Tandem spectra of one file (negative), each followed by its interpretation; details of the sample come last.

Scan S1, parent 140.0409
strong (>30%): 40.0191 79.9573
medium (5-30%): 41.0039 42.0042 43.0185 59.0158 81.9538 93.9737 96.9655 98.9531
Unknown.

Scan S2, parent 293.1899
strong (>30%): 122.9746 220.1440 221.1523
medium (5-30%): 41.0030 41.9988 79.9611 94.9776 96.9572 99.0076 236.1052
Unassigned.

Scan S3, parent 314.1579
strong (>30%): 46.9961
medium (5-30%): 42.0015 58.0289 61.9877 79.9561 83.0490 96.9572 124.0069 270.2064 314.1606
Unassigned.

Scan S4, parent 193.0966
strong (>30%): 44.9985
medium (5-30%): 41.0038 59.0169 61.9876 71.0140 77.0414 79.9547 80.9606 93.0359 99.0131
Candidate ion formulas, none certain: C10H13N2O2- (45% of fragment height).

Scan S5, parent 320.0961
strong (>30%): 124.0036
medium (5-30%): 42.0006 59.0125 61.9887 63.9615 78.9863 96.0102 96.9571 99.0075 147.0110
Candidate ion formulas, none certain: C16H18NO4S- (75% of fragment height).

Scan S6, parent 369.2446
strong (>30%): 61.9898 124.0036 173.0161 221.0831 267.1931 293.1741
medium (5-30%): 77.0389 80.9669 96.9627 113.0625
Not annotated. The spectrum may be mixed.

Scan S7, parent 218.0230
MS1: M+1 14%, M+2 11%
strong (>30%): 79.9572 80.9644 [HO3S-] 110.0230
medium (5-30%): 41.9978 [CNO-] 106.9827 [C2H3O3S-] 136.0377 162.0243 [C5H8NO3S-] 189.0094
Ion C6H8N3O4S-, likely [M-H]- of C6H9N3O4S; structure open.

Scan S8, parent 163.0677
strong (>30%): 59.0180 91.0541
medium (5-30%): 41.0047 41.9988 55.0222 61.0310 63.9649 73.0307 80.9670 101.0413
Not annotated.

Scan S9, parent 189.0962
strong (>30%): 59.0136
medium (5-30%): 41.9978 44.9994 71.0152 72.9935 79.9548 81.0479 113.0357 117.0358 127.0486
No confident match or formula.

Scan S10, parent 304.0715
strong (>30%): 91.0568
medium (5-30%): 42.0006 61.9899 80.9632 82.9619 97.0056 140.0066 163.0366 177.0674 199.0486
No annotation.

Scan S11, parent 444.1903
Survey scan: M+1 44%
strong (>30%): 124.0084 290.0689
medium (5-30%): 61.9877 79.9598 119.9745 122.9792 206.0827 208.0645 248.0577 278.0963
Candidate ion formulas, none certain: C19H31N3O7P- (82% of fragment height).

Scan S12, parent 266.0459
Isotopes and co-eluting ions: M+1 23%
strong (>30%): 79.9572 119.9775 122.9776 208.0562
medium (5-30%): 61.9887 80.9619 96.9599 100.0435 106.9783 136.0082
Candidate ion formulas, none certain: C12H12NO4S- (71% of fragment height).

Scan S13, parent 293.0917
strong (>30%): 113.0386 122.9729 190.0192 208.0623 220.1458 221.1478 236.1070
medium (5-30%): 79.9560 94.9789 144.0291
Not annotated.

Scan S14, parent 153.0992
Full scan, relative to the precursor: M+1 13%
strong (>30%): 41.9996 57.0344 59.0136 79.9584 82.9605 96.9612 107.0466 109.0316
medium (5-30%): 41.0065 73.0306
No annotation.

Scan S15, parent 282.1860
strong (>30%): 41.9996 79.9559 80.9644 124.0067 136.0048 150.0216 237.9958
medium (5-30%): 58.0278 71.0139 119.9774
No confident match or formula. The spectrum may be mixed.

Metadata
Species: Haliotis discus hannai
MS platform: ABI Sciex 5600 TripleTOF
Study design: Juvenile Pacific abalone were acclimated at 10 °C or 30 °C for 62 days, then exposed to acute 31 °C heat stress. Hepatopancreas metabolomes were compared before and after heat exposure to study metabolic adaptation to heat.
Acclimation: 30 °C for 62 days
Method: negative ion mode, HILIC
Material: hepatopancreas
Treatment: 31 °C acute heat for 3 hours
Sample metadata: heat exposure: group H exposure to 31°C for 3hours
Study: Metabolomics Adaptation of Juvenile Pacific Abalone Haliotis discus hannai to Heat Stress
